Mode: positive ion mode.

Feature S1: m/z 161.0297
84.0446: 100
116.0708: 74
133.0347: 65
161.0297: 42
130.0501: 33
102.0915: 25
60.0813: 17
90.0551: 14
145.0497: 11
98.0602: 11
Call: Precursor loses CO to 133.0347. Fragments with one fitting formula: 90.0551 C3H8NO2+. Retention 0.3 min.

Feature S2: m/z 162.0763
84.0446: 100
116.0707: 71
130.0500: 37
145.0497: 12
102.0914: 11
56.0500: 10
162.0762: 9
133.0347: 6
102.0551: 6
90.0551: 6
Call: Likely Glutamic acid gamma methyl ester, COC(=O)CCC(N)C(=O)O (C6H11NO4, [M+H]+). Class: Carboxylic acids and derivatives. Confidence 0.84. Retention 0.3 min.
Chance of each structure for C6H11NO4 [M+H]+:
- 0.84 Glutamic acid gamma methyl ester, COC(=O)CCC(N)C(=O)O
- 0.16 not listed
Assigned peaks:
- 56.0500: C3H6N+
- 84.0446: C4H6NO+
- 90.0551: C3H8NO2+
- 102.0551: C4H8NO2+ from *CCC(N)C(=O)O
- 116.0707: C5H10NO2+
- 130.0500: C5H8NO3+
- 145.0497: C6H9O4+
- 162.0762: C6H12NO4+ (precursor)

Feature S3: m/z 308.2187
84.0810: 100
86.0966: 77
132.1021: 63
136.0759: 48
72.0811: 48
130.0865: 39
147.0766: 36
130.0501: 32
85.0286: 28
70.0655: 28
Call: Fragments with one fitting formula: 147.0766 C5H11N2O3+, 132.1021 C6H14NO2+, 130.0865 C6H12NO2+, 130.0501 C5H8NO3+, 86.0966 C5H12N+, 85.0286 C4H5O2+, 84.0810 C5H10N+, 72.0811 C4H10N+, 70.0655 C4H8N+. Often a marker: 86.0966 (leucine or isoleucine immonium), 84.0810 (lysine or pipecolate immonium), 70.0655 (proline immonium); isomers are possible. Retention 0.3 min.

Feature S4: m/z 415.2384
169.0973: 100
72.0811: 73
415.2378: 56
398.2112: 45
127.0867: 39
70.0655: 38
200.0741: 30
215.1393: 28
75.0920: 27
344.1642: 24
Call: Precursor loses NH3 to 398.2112. Candidate ion formulas, none certain: C27H31N2O2+ 0.73; C19H35N4O4S+ 0.27. If C27H31N2O2+: fragments: 398.2112 C27H28NO2+, 344.1642 C23H22NO2+, 169.0973 C8H13N2O2+, 127.0867 C6H11N2O+, 75.0920 C3H11N2+, 72.0811 C4H10N+, 70.0655 C4H8N+. Retention 0.5 min.

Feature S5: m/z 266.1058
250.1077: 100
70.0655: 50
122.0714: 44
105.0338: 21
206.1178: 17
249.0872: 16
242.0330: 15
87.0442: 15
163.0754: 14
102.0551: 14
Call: Best ion formula, uncertain: C10H20NO5S+. This ion alone may not settle the call. Retention 0.7 min.

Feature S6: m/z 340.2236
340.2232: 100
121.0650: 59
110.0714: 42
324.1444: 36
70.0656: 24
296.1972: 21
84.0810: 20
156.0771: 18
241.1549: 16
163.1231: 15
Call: Best ion formula, uncertain: C17H30N3O4+. Confidence 0.53. Retention 0.7 min.
Assigned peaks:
- 70.0656: C4H8N+
- 84.0810: C5H10N+
- 110.0714: C5H8N3+
- 121.0650: C8H9O+
- 156.0771: C6H10N3O2+
- 163.1231: C10H15N2+
- 241.1549: C12H21N2O3+
- 296.1972: C15H26N3O3+
- 340.2232: C17H30N3O4+ (precursor)

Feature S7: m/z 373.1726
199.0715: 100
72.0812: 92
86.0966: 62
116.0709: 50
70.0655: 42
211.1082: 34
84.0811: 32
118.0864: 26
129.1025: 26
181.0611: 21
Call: Best ion formula, uncertain: C15H25N4O7+. Confidence 0.56. Retention 0.7 min.
Assigned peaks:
- 70.0655: C4H8N+
- 72.0812: C4H10N+
- 84.0811: C5H10N+
- 86.0966: C5H12N+
- 116.0709: C5H10NO2+
- 118.0864: C5H12NO2+
- 129.1025: C6H13N2O+
- 181.0611: C8H9N2O3+
- 199.0715: C8H11N2O4+
- 211.1082: C10H15N2O3+

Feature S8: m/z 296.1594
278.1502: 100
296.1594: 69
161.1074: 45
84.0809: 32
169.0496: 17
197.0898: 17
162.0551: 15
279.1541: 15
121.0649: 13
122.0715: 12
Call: Fragments with one fitting formula: 169.0496 C8H9O4+, 161.1074 C10H13N2+, 122.0715 C6H8N3+, 121.0649 C8H9O+, 84.0809 C5H10N+. Often a marker: 84.0809 (lysine or pipecolate immonium); isomers are possible. Retention 0.8 min.

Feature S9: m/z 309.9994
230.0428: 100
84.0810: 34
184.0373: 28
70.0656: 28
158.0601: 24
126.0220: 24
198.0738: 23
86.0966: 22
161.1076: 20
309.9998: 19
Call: Best ion formula, uncertain: C10H9NNaO7S+. This ion alone may not settle the call. Retention 1.2 min.

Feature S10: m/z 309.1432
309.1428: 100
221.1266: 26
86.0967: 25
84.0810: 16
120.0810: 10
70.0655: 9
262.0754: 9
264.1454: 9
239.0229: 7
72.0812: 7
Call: Fragments with one fitting formula: 120.0810 C8H10N+, 86.0967 C5H12N+, 84.0810 C5H10N+, 72.0812 C4H10N+, 70.0655 C4H8N+. Often a marker: 120.0810 (phenylalanine immonium), 86.0967 (leucine or isoleucine immonium), 84.0810 (lysine or pipecolate immonium); isomers are possible. Retention 1.4 min.

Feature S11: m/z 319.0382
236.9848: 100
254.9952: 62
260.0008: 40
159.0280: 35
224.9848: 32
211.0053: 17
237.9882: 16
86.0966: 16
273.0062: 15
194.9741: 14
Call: Fragments with one fitting formula: 86.0966 C5H12N+. Often a marker: 86.0966 (leucine or isoleucine immonium); isomers are possible. Retention 1.4 min.

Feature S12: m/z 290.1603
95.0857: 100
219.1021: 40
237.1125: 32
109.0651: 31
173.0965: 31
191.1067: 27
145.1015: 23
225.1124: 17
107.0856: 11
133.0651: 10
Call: Likely formula C13H20O6 ([M+NH4]+, ion C13H24NO6+). Confidence 0.85. Retention 1.5 min.
Assigned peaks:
- 95.0857: C7H11+
- 107.0856: C8H11+
- 109.0651: C7H9O+
- 133.0651: C9H9O+
- 145.1015: C11H13+
- 173.0965: C12H13O+
- 191.1067: C12H15O2+
- 219.1021: C13H15O3+
- 225.1124: C12H17O4+
- 237.1125: C13H17O4+

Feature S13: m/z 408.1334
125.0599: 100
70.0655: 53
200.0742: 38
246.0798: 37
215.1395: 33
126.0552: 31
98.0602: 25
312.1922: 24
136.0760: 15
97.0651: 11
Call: Precursor loses C6H10O5 to 246.0798. Fragments with one fitting formula: 136.0760 C8H10NO+, 126.0552 C6H8NO2+, 125.0599 C7H9O2+, 98.0602 C5H8NO+, 97.0651 C6H9O+, 70.0655 C4H8N+. Often a marker: 136.0760 (tyrosine immonium), 70.0655 (proline immonium); isomers are possible. Candidate ion formulas, none certain: C16H26NO9S+ 0.10. Retention 1.5 min.

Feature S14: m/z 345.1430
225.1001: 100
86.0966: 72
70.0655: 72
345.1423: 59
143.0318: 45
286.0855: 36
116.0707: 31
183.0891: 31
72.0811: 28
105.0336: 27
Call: Likely formula C16H22N2O5 ([M+Na]+, ion C16H22N2NaO5+). This ion alone may not settle the call. Confidence 0.81. Retention 1.5 min.
Assigned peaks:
- 70.0655: C4H8N+
- 72.0811: C4H10N+
- 86.0966: C5H12N+
- 105.0336: C7H5O+
- 116.0707: C5H10NO2+
- 143.0318: C4H8NaO4+
- 183.0891: C10H12N2Na+
- 225.1001: C12H14N2NaO+
- 345.1423: C16H22N2NaO5+ (precursor)

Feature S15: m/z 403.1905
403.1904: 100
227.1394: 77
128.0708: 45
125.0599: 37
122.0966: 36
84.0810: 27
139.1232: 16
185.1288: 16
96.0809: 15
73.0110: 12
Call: Fragments with one fitting formula: 139.1232 C8H15N2+, 128.0708 C6H10NO2+, 125.0599 C7H9O2+, 122.0966 C8H12N+, 96.0809 C6H10N+, 84.0810 C5H10N+. Often a marker: 84.0810 (lysine or pipecolate immonium); isomers are possible. Candidate ion formulas, none certain: C18H31N2O6S+ 0.22. Retention 1.8 min.

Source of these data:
Source: Mus musculus
Acquired on: Q Exactive
Preparation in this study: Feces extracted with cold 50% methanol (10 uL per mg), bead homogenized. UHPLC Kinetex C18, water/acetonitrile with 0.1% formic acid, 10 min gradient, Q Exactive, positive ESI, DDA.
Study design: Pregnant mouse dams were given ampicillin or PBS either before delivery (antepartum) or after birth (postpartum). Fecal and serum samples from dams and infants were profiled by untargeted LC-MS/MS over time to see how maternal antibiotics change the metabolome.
Material: feces
Method: C18 positive mode DDA Q Exactive
Title: Maternal Infant Mouse Antibiotics
Repository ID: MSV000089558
